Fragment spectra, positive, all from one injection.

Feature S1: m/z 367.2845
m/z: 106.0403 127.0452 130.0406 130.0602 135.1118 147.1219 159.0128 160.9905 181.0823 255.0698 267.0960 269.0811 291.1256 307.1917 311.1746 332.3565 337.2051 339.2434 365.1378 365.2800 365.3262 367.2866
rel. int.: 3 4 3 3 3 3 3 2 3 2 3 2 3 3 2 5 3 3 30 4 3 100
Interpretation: Ion formula probably C20H40NaO4+. This ion alone may not settle the call. It comes off at 7.4 min.

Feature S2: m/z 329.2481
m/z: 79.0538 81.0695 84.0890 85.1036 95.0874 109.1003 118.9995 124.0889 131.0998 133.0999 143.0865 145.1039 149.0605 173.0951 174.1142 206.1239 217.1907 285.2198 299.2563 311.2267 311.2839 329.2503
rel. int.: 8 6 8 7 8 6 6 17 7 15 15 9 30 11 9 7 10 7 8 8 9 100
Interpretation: Low-mass fragments fit 143.0865 C11H11+, 95.0874 C7H11+. It comes off at 7.4 min.

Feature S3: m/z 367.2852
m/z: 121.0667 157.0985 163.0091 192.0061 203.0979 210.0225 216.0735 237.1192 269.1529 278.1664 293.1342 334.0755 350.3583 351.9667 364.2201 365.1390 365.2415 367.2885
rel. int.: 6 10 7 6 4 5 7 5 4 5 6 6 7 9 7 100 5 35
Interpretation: Ion formula probably C20H40NaO4+. This ion alone may not settle the call. Much of the strong signal is not assigned to this ion. It comes off at 7.4 min.

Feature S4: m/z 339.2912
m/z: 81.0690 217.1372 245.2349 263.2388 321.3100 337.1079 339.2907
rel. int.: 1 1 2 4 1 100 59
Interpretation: Ion formula probably C21H39O3+. This scan alone may not settle the call. Much of the strong signal is not assigned to this ion. It comes off at 7.4 min.

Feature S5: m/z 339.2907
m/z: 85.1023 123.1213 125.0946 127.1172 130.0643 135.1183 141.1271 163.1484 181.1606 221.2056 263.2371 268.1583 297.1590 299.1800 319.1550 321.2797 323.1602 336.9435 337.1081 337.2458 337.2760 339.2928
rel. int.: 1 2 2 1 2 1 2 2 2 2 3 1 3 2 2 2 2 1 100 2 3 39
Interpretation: Ion formula probably C21H39O3+. This scan alone may not settle the call. Much of the strong signal is not assigned to this ion. It comes off at 7.4 min.

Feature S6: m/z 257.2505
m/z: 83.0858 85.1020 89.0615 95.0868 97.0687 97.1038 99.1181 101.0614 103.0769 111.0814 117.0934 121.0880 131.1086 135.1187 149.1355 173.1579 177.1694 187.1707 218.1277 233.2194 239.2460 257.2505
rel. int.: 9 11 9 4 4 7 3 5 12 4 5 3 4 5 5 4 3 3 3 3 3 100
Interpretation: The ion is C16H33O2+. This scan alone may not settle the call. (p = 0.94). It comes off at 7.4 min.
Assigned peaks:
- 83.0858 C6H11+
- 85.1020 C6H13+
- 95.0868 C7H11+
- 99.1181 C7H15+
- 101.0614 C5H9O2+
- 103.0769 C5H11O2+
- 111.0814 C7H11O+
- 131.1086 C7H15O2+
- 135.1187 C10H15+
- 187.1707 C11H23O2+ (C5H10 lost)
- 257.2505 C16H33O2+ (precursor)

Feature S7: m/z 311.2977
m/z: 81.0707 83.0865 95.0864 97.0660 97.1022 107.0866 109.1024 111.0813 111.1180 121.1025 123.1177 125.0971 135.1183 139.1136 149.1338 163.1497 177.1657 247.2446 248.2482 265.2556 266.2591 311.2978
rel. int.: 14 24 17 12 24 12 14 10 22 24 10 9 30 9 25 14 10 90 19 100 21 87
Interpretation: Ion formula probably C20H39O2+. This scan alone may not settle the call. (p = 0.89). It comes off at 7.5 min.
Assigned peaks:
- 81.0707 C6H9+
- 83.0865 C6H11+
- 95.0864 C7H11+
- 97.0660 C6H9O+
- 97.1022 C7H13+
- 107.0866 C8H11+
- 109.1024 C8H13+
- 111.0813 C7H11O+
- 111.1180 C8H15+
- 121.1025 C9H13+
- 123.1177 C9H15+
- 125.0971 C8H13O+
- 135.1183 C10H15+
- 139.1136 C9H15O+
- 149.1338 C11H17+
- 163.1497 C12H19+
- 247.2446 C18H31+ (C2H8O2 lost)
- 265.2556 C18H33O+ (C2H6O lost)
- 311.2978 C20H39O2+ (precursor)

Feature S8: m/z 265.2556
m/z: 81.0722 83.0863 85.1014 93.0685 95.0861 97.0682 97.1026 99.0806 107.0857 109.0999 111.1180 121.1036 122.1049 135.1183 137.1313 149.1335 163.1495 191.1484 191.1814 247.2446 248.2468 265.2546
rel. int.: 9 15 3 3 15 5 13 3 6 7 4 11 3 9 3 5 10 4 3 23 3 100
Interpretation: The ion is C18H33O+. (p = 1.00). It comes off at 7.5 min.
Assigned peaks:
- 83.0863 C6H11+
- 85.1014 C6H13+
- 95.0861 C7H11+
- 97.1026 C7H13+
- 99.0806 C6H11O+
- 107.0857 C8H11+
- 109.0999 C8H13+
- 111.1180 C8H15+
- 135.1183 C10H15+
- 137.1313 C10H17+
- 149.1335 C11H17+
- 163.1495 C12H19+
- 191.1814 C14H23+ (C4H10O lost)
- 247.2446 C18H31+ (H2O lost)
- 265.2546 C18H33O+ (precursor)

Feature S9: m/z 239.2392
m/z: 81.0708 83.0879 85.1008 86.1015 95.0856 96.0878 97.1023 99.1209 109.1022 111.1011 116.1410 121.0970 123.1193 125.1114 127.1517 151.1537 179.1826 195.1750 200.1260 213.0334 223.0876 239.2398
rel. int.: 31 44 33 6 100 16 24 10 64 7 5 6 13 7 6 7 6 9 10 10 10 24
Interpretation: Likely formula C16H32O2 ([M+H-H2O]+, ion C16H31O+). This scan alone may not settle the call. (p = 0.85). It comes off at 7.5 min.
Assigned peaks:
- 81.0708 C6H9+
- 85.1008 C6H13+
- 95.0856 C7H11+
- 97.1023 C7H13+
- 109.1022 C8H13+
- 195.1750 C13H23O+ (C3H8 lost)
- 239.2398 C16H31O+ (precursor)
Structure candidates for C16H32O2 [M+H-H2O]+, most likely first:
- Palmitic acid, CCCCCCCCCCCCCCCC(=O)O (0.42)
- 2,3-dimethyltetradecanoic acid, CCCCCCCCCCCC(C)C(C)C(=O)O (0.03)
- something else (0.55)

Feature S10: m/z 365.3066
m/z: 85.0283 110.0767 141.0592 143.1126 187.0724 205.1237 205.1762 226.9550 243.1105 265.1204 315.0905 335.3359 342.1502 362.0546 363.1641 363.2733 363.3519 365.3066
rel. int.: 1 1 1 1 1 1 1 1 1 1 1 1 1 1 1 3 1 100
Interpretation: Ion formula probably C23H41O3+. This scan alone may not settle the call. It comes off at 7.5 min.

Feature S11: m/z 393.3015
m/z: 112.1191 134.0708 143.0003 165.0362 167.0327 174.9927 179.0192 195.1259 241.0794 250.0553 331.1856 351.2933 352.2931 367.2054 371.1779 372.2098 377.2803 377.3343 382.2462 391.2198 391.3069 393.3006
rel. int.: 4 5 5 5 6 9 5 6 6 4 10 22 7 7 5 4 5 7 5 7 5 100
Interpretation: Ion formula probably C24H41O4+. This scan alone may not settle the call. It comes off at 7.5 min.

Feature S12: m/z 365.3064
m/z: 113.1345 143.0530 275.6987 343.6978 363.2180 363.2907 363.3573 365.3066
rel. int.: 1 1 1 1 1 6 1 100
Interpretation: Ion formula probably C23H41O3+. This scan alone may not settle the call. It comes off at 7.5 min.

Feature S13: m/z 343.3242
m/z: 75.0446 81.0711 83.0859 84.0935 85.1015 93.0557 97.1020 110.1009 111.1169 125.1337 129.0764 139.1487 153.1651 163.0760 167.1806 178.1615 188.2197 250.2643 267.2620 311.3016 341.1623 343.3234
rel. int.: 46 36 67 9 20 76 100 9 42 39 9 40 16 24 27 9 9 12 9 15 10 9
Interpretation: Tentatively the lipid MG O-18:1 (C21H42O3, [M+H]+). This scan alone may not settle the call. (p = 0.53). It comes off at 7.5 min.
Assigned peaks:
- 75.0446 C3H7O2+
- 81.0711 C6H9+
- 83.0859 C6H11+
- 85.1015 C6H13+
- 93.0557 C3H9O3+
- 97.1020 C7H13+
- 111.1169 C8H15+
- 125.1337 C9H17+
- 139.1487 C10H19+
- 153.1651 C11H21+
- 167.1806 C12H23+
- 343.3234 C21H43O3+ (precursor)

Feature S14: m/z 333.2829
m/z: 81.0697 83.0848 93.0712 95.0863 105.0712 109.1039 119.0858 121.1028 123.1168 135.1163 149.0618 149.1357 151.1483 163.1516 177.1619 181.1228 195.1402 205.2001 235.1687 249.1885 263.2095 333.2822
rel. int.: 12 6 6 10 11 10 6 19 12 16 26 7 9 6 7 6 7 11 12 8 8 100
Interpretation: Ion formula probably C22H37O2+. (p = 0.84). It comes off at 7.5 min.
Assigned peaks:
- 81.0697 C6H9+
- 83.0848 C6H11+
- 93.0712 C7H9+
- 95.0863 C7H11+
- 105.0712 C8H9+
- 119.0858 C9H11+
- 121.1028 C9H13+
- 123.1168 C9H15+
- 135.1163 C10H15+
- 149.0618 C9H9O2+
- 151.1483 C11H19+
- 181.1228 C11H17O2+
- 195.1402 C12H19O2+
- 235.1687 C15H23O2+ (C7H14 lost)
- 333.2822 C22H37O2+ (precursor)

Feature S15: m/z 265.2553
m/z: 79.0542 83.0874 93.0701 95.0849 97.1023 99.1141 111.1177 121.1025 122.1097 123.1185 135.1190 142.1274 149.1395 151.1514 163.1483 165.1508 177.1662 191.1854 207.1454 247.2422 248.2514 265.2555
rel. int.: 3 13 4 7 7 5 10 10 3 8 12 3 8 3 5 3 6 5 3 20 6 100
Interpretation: Probably FA 18:1, C18H34O2, as [M+H-H2O]+. (p = 0.90). It comes off at 7.6 min.
Assigned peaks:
- 79.0542 C6H7+
- 83.0874 C6H11+
- 93.0701 C7H9+
- 95.0849 C7H11+
- 97.1023 C7H13+
- 111.1177 C8H15+
- 121.1025 C9H13+
- 123.1185 C9H15+
- 163.1483 C12H19+
- 247.2422 C18H31+ (H2O lost)
- 265.2555 C18H33O+ (precursor)

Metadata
Species: Homo sapiens
Acquired on: impact
This injection: method: C18 reverse phase, ESI positive, Maxis Impact HD; material: feces; clinical group: healthy; time: day 2; extract: ethanol-water (9:1)
Dataset: Malawi Legume Study
MassIVE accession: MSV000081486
